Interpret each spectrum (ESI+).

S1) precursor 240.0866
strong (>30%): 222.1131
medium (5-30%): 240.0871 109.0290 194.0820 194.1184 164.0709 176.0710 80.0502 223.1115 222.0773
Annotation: Best ion formula, uncertain: C11H14NO5+. Some main peaks are unassigned, so the spectrum may be mixed. Retention 6.4 min.

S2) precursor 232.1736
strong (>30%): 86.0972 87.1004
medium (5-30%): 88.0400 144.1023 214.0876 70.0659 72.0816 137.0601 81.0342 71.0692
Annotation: Low-mass fragments fit 86.0972 C5H12N+, 72.0816 C4H10N+, 70.0659 C4H8N+. Retention 6.3 min.

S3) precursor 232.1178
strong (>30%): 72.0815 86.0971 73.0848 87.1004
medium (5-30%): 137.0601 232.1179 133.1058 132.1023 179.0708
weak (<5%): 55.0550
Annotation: Ion C10H18NO5+, likely [M+H]+ of C10H17NO5; structure open. Class: Carboxylic acids and derivatives. Retention 6.4 min.
Peak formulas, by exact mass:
- m/z 232.1179 C10H18NO5+ precursor
- m/z 179.0708 C10H11O3+ loss of 2 H2O + NH3
- m/z 137.0601 C8H9O2+ loss of C2H9NO3
- m/z 132.1023 C6H14NO2+ loss of C4H4O3
- m/z 86.0971 C5H12N+ loss of C5H6O5
- m/z 72.0815 C4H10N+ loss of C6H8O5
- m/z 55.0550 C4H7+ loss of C6H11NO5

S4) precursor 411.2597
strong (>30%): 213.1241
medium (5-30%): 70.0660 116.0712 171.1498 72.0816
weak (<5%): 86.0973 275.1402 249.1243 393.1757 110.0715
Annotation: [M+H]+ of C20H34N4O5; probably CC(C)C(N)C(=O)NC(C(=O)N1CCCC1C(=O)N1CCCC1C(=O)O)C(C)C or a near isomer. Class: Polypeptides. Retention 6.4 min.
Ranked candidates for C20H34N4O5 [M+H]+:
- CC(C)C(N)C(=O)NC(C(=O)N1CCCC1C(=O)N1CCCC1C(=O)O)C(C)C: 73%
- none of these: 27%
Peak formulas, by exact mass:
- m/z 213.1241 C10H17N2O3+ loss of C10H18N2O2
- m/z 171.1498 C9H19N2O+
- m/z 116.0712 C5H10NO2+
- m/z 86.0973 C5H12N+
- m/z 72.0816 C4H10N+
- m/z 70.0660 C4H8N+

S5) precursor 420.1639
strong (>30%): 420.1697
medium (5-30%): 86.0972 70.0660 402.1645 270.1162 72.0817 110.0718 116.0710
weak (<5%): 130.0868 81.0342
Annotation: Low-mass fragments fit 130.0868 C6H12NO2+, 116.0710 C5H10NO2+, 110.0718 C5H8N3+, 86.0972 C5H12N+, 81.0342 C5H5O+. Retention 6.4 min.

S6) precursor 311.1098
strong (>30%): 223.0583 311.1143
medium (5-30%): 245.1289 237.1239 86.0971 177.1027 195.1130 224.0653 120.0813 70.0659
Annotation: Low-mass fragments fit 86.0971 C5H12N+, 70.0659 C4H8N+. Retention 6.4 min.

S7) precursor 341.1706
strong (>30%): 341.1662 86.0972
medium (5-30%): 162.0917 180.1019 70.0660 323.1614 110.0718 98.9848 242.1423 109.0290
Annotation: Mass differences fit H2O to 323.1614. Low-mass fragments fit 162.0917 C10H12NO+, 110.0718 C5H8N3+, 109.0290 C6H5O2+, 86.0972 C5H12N+, 70.0660 C4H8N+. Retention 6.3 min.

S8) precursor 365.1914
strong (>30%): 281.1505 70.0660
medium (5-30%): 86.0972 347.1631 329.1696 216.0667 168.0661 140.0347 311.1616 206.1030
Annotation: Best ion formula, uncertain: C15H29N2O8+. This spectrum alone may not be enough to confirm it. Retention 6.4 min.
Peak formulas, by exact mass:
- m/z 311.1616 C15H23N2O5+ loss of 3 H2O
- m/z 281.1505 C14H21N2O4+ loss of CH8O4
- m/z 206.1030 C8H16NO5+ loss of C7H13NO3
- m/z 168.0661 C8H10NO3+ loss of C7H19NO5
- m/z 140.0347 C6H6NO3+
- m/z 86.0972 C5H12N+
- m/z 70.0660 C4H8N+

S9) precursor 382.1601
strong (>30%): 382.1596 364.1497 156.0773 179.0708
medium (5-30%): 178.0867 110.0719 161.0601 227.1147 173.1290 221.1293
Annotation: Low-mass fragments fit 173.1290 C8H17N2O2+, 156.0773 C6H10N3O2+, 110.0719 C5H8N3+. Retention 6.3 min.

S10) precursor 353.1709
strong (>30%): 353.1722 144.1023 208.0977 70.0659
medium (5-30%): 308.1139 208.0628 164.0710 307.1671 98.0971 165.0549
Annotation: Ion C17H25N2O6+, likely [M+H]+ of C17H24N2O6; structure open. Retention 6.4 min.
Peak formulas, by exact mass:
- m/z 353.1722 C17H25N2O6+ precursor
- m/z 308.1139 C15H18NO6+ loss of C2H7N
- m/z 307.1671 C16H23N2O4+ loss of CH2O2
- m/z 208.0977 C11H14NO3+ loss of C6H11NO3
- m/z 165.0549 C9H9O3+ loss of C8H16N2O3
- m/z 164.0710 C9H10NO2+ loss of C8H15NO4
- m/z 144.1023 C7H14NO2+
- m/z 98.0971 C6H12N+
- m/z 70.0659 C4H8N+

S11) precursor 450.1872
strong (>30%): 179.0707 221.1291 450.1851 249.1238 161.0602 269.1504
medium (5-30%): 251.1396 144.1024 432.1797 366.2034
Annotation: Mass differences fit H2O to 432.1797. Ranked ion formulas (unconfirmed): C21H28N3O8+ (93% of fragment height). Top candidate: [M+H]+ of C21H27N3O8. If C21H28N3O8+: assigned ions: 432.1797 C21H26N3O7+, 366.2034 C18H28N3O5+, 269.1504 C13H21N2O4+, 251.1396 C13H19N2O3+, 249.1238 C13H17N2O3+, 221.1291 C12H17N2O2+, 179.0707 C10H11O3+, 161.0602 C10H9O2+, 144.1024 C7H14NO2+. Retention 6.3 min.

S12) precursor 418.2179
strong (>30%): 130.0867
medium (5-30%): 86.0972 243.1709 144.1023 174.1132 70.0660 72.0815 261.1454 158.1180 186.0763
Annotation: Best ion formula, uncertain: C18H32N3O8+. Retention 6.4 min.
Peak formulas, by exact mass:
- m/z 261.1454 C11H21N2O5+ loss of C7H11NO3
- m/z 243.1709 C12H23N2O3+ loss of C6H9NO5
- m/z 186.0763 C8H12NO4+
- m/z 174.1132 C8H16NO3+
- m/z 158.1180 C8H16NO2+
- m/z 144.1023 C7H14NO2+
- m/z 130.0867 C6H12NO2+
- m/z 86.0972 C5H12N+
- m/z 72.0815 C4H10N+
- m/z 70.0660 C4H8N+

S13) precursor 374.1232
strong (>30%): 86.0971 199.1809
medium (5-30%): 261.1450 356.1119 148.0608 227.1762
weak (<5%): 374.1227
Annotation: Low-mass fragments fit 148.0608 C5H10NO4+, 86.0971 C5H12N+. Retention 6.4 min.

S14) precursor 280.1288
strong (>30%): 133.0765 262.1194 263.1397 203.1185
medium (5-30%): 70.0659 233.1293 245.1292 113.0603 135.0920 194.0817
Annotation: Mass differences fit H2O to 262.1194. Low-mass fragments fit 135.0920 C8H11N2+, 133.0765 C8H9N2+, 113.0603 C6H9O2+, 70.0659 C4H8N+. Retention 6.4 min.

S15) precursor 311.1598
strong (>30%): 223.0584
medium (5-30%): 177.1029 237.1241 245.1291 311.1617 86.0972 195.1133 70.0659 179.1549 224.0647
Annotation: Best ion formula, uncertain: C15H23N2O5+. This ion alone may not settle the call. Retention 6.4 min.
Peak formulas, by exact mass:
- m/z 311.1617 C15H23N2O5+ precursor
- m/z 245.1291 C14H17N2O2+ loss of CH6O3
- m/z 237.1241 C12H17N2O3+ loss of C3H6O2
- m/z 195.1133 C10H15N2O2+ loss of C5H8O3
- m/z 179.1549 C11H19N2+ loss of C4H4O5
- m/z 177.1029 C10H13N2O+ loss of C5H10O4
- m/z 86.0972 C5H12N+
- m/z 70.0659 C4H8N+

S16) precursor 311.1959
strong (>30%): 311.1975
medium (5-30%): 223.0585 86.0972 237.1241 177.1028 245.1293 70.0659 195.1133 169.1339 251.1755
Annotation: Best ion formula, uncertain: C16H27N2O4+. This spectrum alone may not be enough to confirm it. Retention 6.4 min.
Peak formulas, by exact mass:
- m/z 311.1975 C16H27N2O4+ precursor
- m/z 251.1755 C14H23N2O2+ loss of C2H4O2
- m/z 245.1293 C14H17N2O2+ loss of C2H10O2
- m/z 237.1241 C12H17N2O3+ loss of C4H10O
- m/z 195.1133 C10H15N2O2+ loss of C6H12O2
- m/z 177.1028 C10H13N2O+ loss of C6H14O3
- m/z 169.1339 C9H17N2O+ loss of C7H10O3
- m/z 86.0972 C5H12N+
- m/z 70.0659 C4H8N+

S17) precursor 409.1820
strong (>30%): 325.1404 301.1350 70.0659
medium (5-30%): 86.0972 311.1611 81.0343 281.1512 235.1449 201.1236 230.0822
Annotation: Low-mass fragments fit 86.0972 C5H12N+, 81.0343 C5H5O+, 70.0659 C4H8N+. Retention 6.4 min.

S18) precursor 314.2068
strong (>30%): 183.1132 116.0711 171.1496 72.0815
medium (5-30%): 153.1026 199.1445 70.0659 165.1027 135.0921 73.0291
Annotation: [M+H]+ of C15H27N3O4; a weak lead is Val-Val-Pro, CC(C)C(N)C(=O)NC(C(=O)N1CCCC1C(=O)O)C(C)C or something close to it. Retention 6.4 min.
Ranked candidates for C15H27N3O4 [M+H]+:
- Val-Val-Pro, CC(C)C(N)C(=O)NC(C(=O)N1CCCC1C(=O)O)C(C)C: 16%
- none of these: 84%
Peak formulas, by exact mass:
- m/z 199.1445 C10H19N2O2+ loss of C5H9NO2
- m/z 183.1132 C9H15N2O2+ loss of C6H13NO2
- m/z 171.1496 C9H19N2O+ loss of C6H9NO3
- m/z 165.1027 C9H13N2O+ loss of C6H15NO3
- m/z 153.1026 C8H13N2O+ loss of C7H15NO3
- m/z 135.0921 C8H11N2+ loss of C7H17NO4
- m/z 116.0711 C5H10NO2+ loss of C10H18N2O2
- m/z 73.0291 C3H5O2+
- m/z 72.0815 C4H10N+
- m/z 70.0659 C4H8N+

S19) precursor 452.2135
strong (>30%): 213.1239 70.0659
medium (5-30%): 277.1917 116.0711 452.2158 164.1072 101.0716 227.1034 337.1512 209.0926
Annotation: Best ion formula, uncertain: C20H30N5O7+. Retention 6.3 min.
Peak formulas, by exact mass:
- m/z 452.2158 C20H30N5O7+ precursor
- m/z 337.1512 C15H21N4O5+ loss of C5H9NO2
- m/z 277.1917 C16H25N2O2+ loss of C4H5N3O5
- m/z 227.1034 C10H15N2O4+
- m/z 213.1239 C10H17N2O3+
- m/z 209.0926 C10H13N2O3+
- m/z 164.1072 C10H14NO+
- m/z 116.0711 C5H10NO2+
- m/z 101.0716 C4H9N2O+
- m/z 70.0659 C4H8N+

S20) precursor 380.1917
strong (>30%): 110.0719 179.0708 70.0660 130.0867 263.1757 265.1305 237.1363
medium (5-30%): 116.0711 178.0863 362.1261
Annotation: Low-mass fragments fit 130.0867 C6H12NO2+, 116.0711 C5H10NO2+, 110.0719 C5H8N3+. Retention 6.3 min.

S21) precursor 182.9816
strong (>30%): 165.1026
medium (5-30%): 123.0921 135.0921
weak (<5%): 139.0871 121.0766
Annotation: Unassigned. Retention 6.3 min.

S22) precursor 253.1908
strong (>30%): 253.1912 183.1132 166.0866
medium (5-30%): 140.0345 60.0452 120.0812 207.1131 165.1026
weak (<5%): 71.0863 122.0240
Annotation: Best ion formula, uncertain: C14H25N2O2+. Retention 6.4 min.
Peak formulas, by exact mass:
- m/z 253.1912 C14H25N2O2+ precursor
- m/z 183.1132 C9H15N2O2+ loss of C5H10
- m/z 166.0866 C9H12NO2+ loss of C5H13N
- m/z 165.1026 C9H13N2O+ loss of C5H12O
- m/z 122.0240 C6H4NO2+ loss of C8H21N
- m/z 120.0812 C8H10N+ loss of C6H15NO2
- m/z 71.0863 C5H11+ loss of C9H14N2O2
- m/z 60.0452 C2H6NO+ loss of C12H19NO

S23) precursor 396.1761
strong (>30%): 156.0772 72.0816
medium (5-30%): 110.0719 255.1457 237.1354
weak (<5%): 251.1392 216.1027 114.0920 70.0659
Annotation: Best ion formula, uncertain: C18H26N3O7+. A better scan would help confirm this. Retention 6.4 min.
Peak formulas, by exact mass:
- m/z 251.1392 C13H19N2O3+ loss of C5H7NO4
- m/z 216.1027 C13H14NO2+ loss of C5H12N2O5
- m/z 156.0772 C6H10N3O2+
- m/z 110.0719 C5H8N3+
- m/z 72.0816 C4H10N+

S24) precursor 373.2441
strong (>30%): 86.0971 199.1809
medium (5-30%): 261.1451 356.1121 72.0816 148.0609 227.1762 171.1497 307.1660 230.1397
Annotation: Ion C17H33N4O5+, likely [M+H]+ of C17H32N4O5; structure open. A better scan would help confirm this. Retention 6.4 min.
Ranked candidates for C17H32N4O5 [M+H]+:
- Ile-Ile-Gln, CCC(C)C(N)C(=O)NC(C(=O)NC(CCC(N)=O)C(=O)O)C(C)CC: 6%
- Leu-Ile-Gln, CCC(C)C(NC(=O)C(N)CC(C)C)C(=O)NC(CCC(N)=O)C(=O)O: 4%
- Leu-Leu-Gln, CC(C)CC(N)C(=O)NC(CC(C)C)C(=O)NC(CCC(N)=O)C(=O)O: 3%
- none of these: 87%
Peak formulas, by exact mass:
- m/z 261.1451 C11H21N2O5+ loss of C6H12N2
- m/z 230.1397 C11H20NO4+ loss of C6H13N3O
- m/z 227.1762 C12H23N2O2+ loss of C5H10N2O3
- m/z 199.1809 C11H23N2O+ loss of C6H10N2O4
- m/z 171.1497 C9H19N2O+
- m/z 148.0609 C5H10NO4+
- m/z 86.0971 C5H12N+
- m/z 72.0816 C4H10N+

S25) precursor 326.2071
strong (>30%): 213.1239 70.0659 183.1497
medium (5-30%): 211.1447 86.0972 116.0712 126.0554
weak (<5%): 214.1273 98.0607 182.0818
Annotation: [M+H]+ of C16H27N3O4; a weak lead is Ile-Pro-Pro, CCC(C)C(N)C(=O)N1CCCC1C(=O)N1CCCC1C(=O)O or something close to it. Class: Polypeptides. Retention 6.4 min.
Ranked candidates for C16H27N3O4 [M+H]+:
- Ile-Pro-Pro, CCC(C)C(N)C(=O)N1CCCC1C(=O)N1CCCC1C(=O)O: 56%
- Leu-Pro-Pro, CC(C)CC(N)C(=O)N1CCCC1C(=O)N1CCCC1C(=O)O: 13%
- none of these: 31%
Peak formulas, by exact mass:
- m/z 213.1239 C10H17N2O3+ loss of C6H11NO
- m/z 211.1447 C11H19N2O2+ loss of C5H9NO2
- m/z 183.1497 C10H19N2O+ loss of C6H9NO3
- m/z 182.0818 C9H12NO3+ loss of C7H16N2O
- m/z 126.0554 C6H8NO2+
- m/z 116.0712 C5H10NO2+
- m/z 98.0607 C5H8NO+
- m/z 86.0972 C5H12N+
- m/z 70.0659 C4H8N+

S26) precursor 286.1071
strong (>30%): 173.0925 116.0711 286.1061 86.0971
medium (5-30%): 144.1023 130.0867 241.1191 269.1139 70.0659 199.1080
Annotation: Best ion formula, uncertain: C16H16NO4+. This spectrum alone may not be enough to confirm it. Retention 6.3 min.

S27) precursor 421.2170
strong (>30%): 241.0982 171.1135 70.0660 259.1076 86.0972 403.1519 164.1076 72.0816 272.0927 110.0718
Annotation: Low-mass fragments fit 171.1135 C8H15N2O2+, 164.1076 C10H14NO+, 110.0718 C5H8N3+, 86.0972 C5H12N+, 72.0816 C4H10N+. Retention 6.4 min.

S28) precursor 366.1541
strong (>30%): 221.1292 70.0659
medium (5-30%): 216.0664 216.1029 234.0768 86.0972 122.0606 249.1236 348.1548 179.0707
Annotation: Low-mass fragments fit 122.0606 C7H8NO+, 86.0972 C5H12N+, 70.0659 C4H8N+. Retention 6.4 min.

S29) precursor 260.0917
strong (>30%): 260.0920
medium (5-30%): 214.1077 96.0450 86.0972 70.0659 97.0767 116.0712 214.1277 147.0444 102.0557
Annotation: Best ion formula, uncertain: C14H14NO4+. Retention 6.4 min.

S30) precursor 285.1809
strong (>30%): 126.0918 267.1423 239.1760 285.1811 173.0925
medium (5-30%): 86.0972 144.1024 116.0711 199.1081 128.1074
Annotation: Ion C14H25N2O4+, likely [M+H]+ of C14H24N2O4; structure open. Retention 6.3 min.
Peak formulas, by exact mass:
- m/z 285.1811 C14H25N2O4+ precursor
- m/z 239.1760 C13H23N2O2+ loss of CH2O2
- m/z 199.1081 C9H15N2O3+ loss of C5H10O
- m/z 173.0925 C7H13N2O3+ loss of C7H12O
- m/z 144.1024 C7H14NO2+ loss of C7H11NO2
- m/z 128.1074 C7H14NO+ loss of C7H11NO3
- m/z 126.0918 C7H12NO+ loss of C7H13NO3
- m/z 116.0711 C5H10NO2+ loss of C9H15NO2
- m/z 86.0972 C5H12N+ loss of C9H13NO4

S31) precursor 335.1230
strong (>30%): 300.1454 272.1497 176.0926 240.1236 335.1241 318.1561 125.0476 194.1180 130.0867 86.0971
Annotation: Low-mass fragments fit 130.0867 C6H12NO2+, 86.0971 C5H12N+. Retention 6.3 min.

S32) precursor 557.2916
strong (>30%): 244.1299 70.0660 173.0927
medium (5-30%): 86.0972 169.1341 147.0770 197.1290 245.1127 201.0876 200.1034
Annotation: Ion C24H41N6O9+, likely [M+H]+ of C24H40N6O9; structure open. A better scan would help confirm this. Retention 6.4 min.
Peak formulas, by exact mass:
- m/z 245.1127 C8H15N5O4+•
- m/z 244.1299 C10H18N3O4+
- m/z 201.0876 C8H13N2O4+
- m/z 200.1034 C8H14N3O3+
- m/z 197.1290 C10H17N2O2+
- m/z 173.0927 C7H13N2O3+
- m/z 169.1341 C9H17N2O+
- m/z 147.0770 C5H11N2O3+
- m/z 86.0972 C5H12N+
- m/z 70.0660 C4H8N+

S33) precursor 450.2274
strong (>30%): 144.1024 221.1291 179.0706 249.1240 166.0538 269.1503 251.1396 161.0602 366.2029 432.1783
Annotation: Low-mass fragments fit 144.1024 C7H14NO2+. Retention 6.4 min.

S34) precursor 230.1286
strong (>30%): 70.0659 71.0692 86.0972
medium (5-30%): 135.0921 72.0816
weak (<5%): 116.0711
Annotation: Low-mass fragments fit 135.0921 C8H11N2+, 86.0972 C5H12N+, 72.0816 C4H10N+, 70.0659 C4H8N+. Retention 6.3 min.

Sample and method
Source given for the study: cereal vinegar sediment (food)
Acquired on: Q Exactive HF-X
Sample metadata: material: cereal vinegar sediment; extract: 80% methanol; method: positive mode, HSS T3, Q Exactive HF-X
Dataset: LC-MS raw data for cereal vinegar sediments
